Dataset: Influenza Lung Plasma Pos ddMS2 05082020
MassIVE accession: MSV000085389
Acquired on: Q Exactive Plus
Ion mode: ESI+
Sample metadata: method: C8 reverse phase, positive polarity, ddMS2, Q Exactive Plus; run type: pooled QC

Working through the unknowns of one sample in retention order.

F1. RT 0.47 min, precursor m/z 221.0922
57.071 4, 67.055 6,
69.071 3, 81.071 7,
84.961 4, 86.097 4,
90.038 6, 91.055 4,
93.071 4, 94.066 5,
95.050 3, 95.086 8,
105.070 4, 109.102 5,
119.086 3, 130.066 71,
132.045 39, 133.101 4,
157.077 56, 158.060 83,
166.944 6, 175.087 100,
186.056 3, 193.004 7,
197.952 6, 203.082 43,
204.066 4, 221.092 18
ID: Tentatively Oxindolylalanine, NC(CC1C(=O)Nc2ccccc21)C(=O)O (C11H12N2O3, [M+H]+).
Peaks: 221.092 = C11H13N2O3+ (precursor); 204.066 = C11H10NO3+ (loss of NH3); 203.082 = C11H11N2O2+ (loss of H2O); 175.087 = C10H11N2O+ (loss of CH2O2); 158.060 = C10H8NO+ (loss of CH5NO2); 157.077 = C10H9N2+ (loss of CH2O2 + H2O); 132.045 = C8H6NO+ (loss of C3H7NO2); 130.066 = C9H8N+ (loss of C2H5NO3); 109.102 = C8H13+; 105.070 = C8H9+; 95.086 = C7H11+; 94.066 = C6H8N+; 91.055 = C7H7+; 81.071 = C6H9+; 67.055 = C5H7+
Structure candidates for C11H12N2O3 [M+H]+, most likely first: Oxindolylalanine, NC(CC1C(=O)Nc2ccccc21)C(=O)O 61%; O=C(O)C1CC2c3ccccc3NOC2N1 4%; 2-(3-amino-2-oxo-3,4-dihydro-1H-quinolin-4-yl)acetic acid, NC1C(=O)Nc2ccccc2C1CC(=O)O 4%; O=C(O)C1CC2(O)c3ccccc3NC2N1 3%; none of these 28%

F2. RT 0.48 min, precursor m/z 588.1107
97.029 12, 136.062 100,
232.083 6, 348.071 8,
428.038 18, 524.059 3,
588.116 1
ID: [M+H]+ of C17H27N5O14P2; probably CCOC1OC(COP(=O)(O)OP(=O)(O)OCC2OC(n3cnc4c(N)ncnc43)C(O)C2O)C(O)C1O or a near isomer.
Peaks: 588.116 = C17H28N5O14P2+ (precursor); 97.029 = C5H5O2+
Structure candidates for C17H27N5O14P2 [M+H]+, most likely first: CCOC1OC(COP(=O)(O)OP(=O)(O)OCC2OC(n3cnc4c(N)ncnc43)C(O)C2O)C(O)C1O 70%; none of these 30%

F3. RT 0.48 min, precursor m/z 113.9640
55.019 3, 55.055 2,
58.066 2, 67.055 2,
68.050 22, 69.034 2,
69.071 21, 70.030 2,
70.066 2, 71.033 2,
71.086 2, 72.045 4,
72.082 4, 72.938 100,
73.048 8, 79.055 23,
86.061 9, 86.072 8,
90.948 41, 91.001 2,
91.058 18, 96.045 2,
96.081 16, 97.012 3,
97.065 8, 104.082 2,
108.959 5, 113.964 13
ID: Likely iron adduct ion: FeC2H4NO+.

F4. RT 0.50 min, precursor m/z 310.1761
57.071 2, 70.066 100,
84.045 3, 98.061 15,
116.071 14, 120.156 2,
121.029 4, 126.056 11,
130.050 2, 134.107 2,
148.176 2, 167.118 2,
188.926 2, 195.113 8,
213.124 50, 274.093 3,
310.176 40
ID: [M+H]+ of C15H23N3O4; probably Pro-Pro-Pro, O=C(O)C1CCCN1C(=O)C1CCCN1C(=O)C1CCCN1 or a near isomer. Class: Polypeptides.
Peaks: 310.176 = C15H24N3O4+ (precursor); 213.124 = C10H17N2O3+ (loss of C5H7NO); 126.056 = C6H8NO2+; 121.029 = C7H5O2+; 116.071 = C5H10NO2+; 98.061 = C5H8NO+; 70.066 = C4H8N+
Structure candidates for C15H23N3O4 [M+H]+, most likely first: Pro-Pro-Pro, O=C(O)C1CCCN1C(=O)C1CCCN1C(=O)C1CCCN1 79%; none of these 21%

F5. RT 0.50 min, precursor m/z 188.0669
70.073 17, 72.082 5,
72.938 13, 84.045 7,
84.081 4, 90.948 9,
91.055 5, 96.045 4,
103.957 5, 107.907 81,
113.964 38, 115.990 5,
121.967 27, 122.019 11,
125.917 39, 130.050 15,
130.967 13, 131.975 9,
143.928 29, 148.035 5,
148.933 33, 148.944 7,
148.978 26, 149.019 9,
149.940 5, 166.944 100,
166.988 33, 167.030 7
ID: The ion is C6H10N3O4+. This scan alone may not settle the call. Some main peaks are unassigned, so the spectrum may be mixed.

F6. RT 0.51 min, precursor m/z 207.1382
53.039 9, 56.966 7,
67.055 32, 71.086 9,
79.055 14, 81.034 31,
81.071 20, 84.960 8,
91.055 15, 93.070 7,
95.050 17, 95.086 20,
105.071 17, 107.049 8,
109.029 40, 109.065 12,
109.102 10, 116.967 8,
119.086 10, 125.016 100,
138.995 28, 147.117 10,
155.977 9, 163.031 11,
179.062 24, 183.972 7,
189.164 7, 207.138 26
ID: Tentative composition C13H19O2+. The call may need more than this one scan.
Peaks: 207.138 = C13H19O2+ (precursor); 147.117 = C11H15+ (loss of C2H4O2); 119.086 = C9H11+ (loss of C4H8O2); 109.102 = C8H13+ (loss of C5H6O2); 109.065 = C7H9O+ (loss of C6H10O); 109.029 = C6H5O2+ (loss of C7H14); 107.049 = C7H7O+; 105.071 = C8H9+; 95.086 = C7H11+; 95.050 = C6H7O+; 93.070 = C7H9+; 91.055 = C7H7+; 81.071 = C6H9+; 81.034 = C5H5O+; 79.055 = C6H7+; 71.086 = C5H11+; 67.055 = C5H7+; 53.039 = C4H5+

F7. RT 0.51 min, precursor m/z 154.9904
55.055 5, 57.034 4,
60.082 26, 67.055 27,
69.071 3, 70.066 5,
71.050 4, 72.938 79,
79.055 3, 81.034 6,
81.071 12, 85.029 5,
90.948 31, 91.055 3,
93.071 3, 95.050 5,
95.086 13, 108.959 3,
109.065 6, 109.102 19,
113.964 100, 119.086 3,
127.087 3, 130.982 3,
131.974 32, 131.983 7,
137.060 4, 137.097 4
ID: Likely iron adduct ion: FeC4H7N2O+.

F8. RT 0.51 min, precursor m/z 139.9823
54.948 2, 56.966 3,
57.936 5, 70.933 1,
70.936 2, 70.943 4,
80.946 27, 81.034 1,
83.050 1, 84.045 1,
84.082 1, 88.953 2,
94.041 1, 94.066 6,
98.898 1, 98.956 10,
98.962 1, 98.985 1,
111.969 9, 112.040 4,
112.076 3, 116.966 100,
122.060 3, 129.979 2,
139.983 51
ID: Reads as inorganic or metal-containing ion.

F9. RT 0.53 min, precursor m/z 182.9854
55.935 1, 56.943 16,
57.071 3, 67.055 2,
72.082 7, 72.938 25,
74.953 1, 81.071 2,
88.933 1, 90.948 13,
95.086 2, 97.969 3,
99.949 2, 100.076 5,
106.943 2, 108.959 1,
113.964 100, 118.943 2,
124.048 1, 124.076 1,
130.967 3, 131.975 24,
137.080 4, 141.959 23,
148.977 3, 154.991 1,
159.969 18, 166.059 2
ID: Reads as inorganic or metal-containing ion.

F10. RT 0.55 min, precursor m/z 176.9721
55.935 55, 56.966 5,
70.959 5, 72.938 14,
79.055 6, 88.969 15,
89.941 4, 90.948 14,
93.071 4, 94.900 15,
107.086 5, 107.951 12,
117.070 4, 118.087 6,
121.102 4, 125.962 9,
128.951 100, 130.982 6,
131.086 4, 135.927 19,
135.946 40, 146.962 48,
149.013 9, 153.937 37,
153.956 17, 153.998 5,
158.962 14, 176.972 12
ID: Reads as inorganic or metal-containing ion.

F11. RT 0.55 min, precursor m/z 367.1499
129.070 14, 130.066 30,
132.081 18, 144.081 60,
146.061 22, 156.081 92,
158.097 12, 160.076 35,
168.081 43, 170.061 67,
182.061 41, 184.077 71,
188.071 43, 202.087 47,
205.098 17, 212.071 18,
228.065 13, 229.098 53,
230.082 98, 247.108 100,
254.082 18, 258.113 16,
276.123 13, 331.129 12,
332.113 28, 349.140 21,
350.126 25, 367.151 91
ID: The ion at 184.077 would be the monomer if this is a proton-bound dimer. Neutral losses: NH3 to 350.126, C6H10O5 to 205.098. Tentative formulas, best first: C17H23N2O7+ (score 0.91, explains 97%). Top candidate: [M+H]+ of C17H22N2O7. If C17H23N2O7+: fragments: 350.126 C17H20NO7+, 349.140 C17H21N2O6+, 332.113 C17H18NO6+, 331.129 C17H19N2O5+, 254.082 C15H12NO3+, 247.108 C13H15N2O3+, 230.082 C13H12NO3+, 229.098 C13H13N2O2+, 205.098 C11H13N2O2+, 202.087 C12H12NO2+, 188.071 C11H10NO2+, 184.077 C12H10NO+, 182.061 C12H8NO+, 170.061 C11H8NO+, 168.081 C12H10N+, 160.076 C10H10NO+, 158.097 C11H12N+, 156.081 C11H10N+, 146.061 C9H8NO+, 144.081 C10H10N+, 132.081 C9H10N+, 130.066 C9H8N+, 129.070 C10H9+. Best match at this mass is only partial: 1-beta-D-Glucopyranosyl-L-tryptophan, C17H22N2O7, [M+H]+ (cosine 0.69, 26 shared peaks).

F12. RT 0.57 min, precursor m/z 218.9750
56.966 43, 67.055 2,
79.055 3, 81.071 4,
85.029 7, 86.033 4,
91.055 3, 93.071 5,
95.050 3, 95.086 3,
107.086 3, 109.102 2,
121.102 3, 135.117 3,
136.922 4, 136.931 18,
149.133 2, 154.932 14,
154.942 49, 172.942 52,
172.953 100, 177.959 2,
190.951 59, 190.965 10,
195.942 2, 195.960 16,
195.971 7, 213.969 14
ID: Reads as inorganic or metal-containing ion.

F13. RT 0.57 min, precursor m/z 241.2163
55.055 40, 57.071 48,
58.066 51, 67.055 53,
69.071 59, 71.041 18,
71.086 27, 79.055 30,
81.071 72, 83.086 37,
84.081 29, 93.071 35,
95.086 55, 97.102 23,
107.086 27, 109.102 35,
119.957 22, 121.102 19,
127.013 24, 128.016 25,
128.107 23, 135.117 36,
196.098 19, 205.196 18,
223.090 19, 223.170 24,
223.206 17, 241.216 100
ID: Neutral losses: H2O to 223.206, 2 H2O to 205.196. Fragments with one fitting formula: 109.102 C8H13+, 97.102 C7H13+, 95.086 C7H11+, 83.086 C6H11+, 81.071 C6H9+, 71.086 C5H11+, 69.071 C5H9+, 67.055 C5H7+, 57.071 C4H9+, 55.055 C4H7+.

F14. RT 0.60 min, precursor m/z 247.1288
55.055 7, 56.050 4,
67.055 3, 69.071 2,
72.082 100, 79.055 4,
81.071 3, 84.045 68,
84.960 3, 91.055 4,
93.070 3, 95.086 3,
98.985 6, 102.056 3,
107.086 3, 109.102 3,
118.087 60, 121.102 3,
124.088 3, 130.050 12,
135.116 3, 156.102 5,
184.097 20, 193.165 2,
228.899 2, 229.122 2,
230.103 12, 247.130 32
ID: Tentatively gamma-glutamylvaline, CC(C)C(NC(=O)CCC(N)C(=O)O)C(=O)O (C10H18N2O5, [M+H]+).
Peaks: 247.130 = C10H19N2O5+ (precursor); 230.103 = C10H16NO5+ (loss of NH3); 184.097 = C9H14NO3+ (loss of CH5NO2); 156.102 = C8H14NO2+ (loss of C2H5NO3); 130.050 = C5H8NO3+; 118.087 = C5H12NO2+; 84.045 = C4H6NO+; 79.055 = C6H7+; 72.082 = C4H10N+; 55.055 = C4H7+
Structure candidates for C10H18N2O5 [M+H]+, most likely first: gamma-glutamylvaline, CC(C)C(NC(=O)CCC(N)C(=O)O)C(=O)O 70%; 2-amino-5-[[(1S)-1-carboxybutyl]amino]-5-oxopentanoic acid, CCCC(NC(=O)CCC(N)C(=O)O)C(=O)O 4%; none of these 26%

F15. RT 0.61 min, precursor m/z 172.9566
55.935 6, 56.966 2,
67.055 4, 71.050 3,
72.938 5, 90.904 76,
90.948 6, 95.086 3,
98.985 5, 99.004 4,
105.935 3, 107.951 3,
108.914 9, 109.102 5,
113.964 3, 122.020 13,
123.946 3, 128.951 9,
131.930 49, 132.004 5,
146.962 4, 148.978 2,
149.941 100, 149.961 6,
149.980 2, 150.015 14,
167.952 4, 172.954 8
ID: Reads as inorganic or metal-containing ion.

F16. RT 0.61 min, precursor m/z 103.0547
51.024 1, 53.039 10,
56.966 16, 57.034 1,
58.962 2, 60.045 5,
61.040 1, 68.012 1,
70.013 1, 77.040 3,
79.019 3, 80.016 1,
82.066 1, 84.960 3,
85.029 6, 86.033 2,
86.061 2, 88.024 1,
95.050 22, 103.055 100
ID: The ion is C8H7+. This scan alone may not settle the call.

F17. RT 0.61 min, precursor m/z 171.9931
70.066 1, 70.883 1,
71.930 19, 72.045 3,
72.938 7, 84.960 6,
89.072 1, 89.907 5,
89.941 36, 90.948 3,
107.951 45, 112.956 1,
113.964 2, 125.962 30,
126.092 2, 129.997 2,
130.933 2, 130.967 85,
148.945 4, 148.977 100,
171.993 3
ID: Reads as inorganic or metal-containing ion.

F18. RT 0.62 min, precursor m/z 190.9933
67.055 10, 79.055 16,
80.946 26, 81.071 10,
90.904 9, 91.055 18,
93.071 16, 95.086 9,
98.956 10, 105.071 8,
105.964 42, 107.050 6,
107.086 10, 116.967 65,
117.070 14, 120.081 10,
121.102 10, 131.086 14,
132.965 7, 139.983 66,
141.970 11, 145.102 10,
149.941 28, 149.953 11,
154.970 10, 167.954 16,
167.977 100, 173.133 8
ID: Reads as inorganic or metal-containing ion.

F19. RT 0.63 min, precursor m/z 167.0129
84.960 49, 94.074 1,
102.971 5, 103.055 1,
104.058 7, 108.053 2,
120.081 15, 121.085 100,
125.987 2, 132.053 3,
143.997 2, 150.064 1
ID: Reads as inorganic or metal-containing ion. This scan alone may not settle the call.
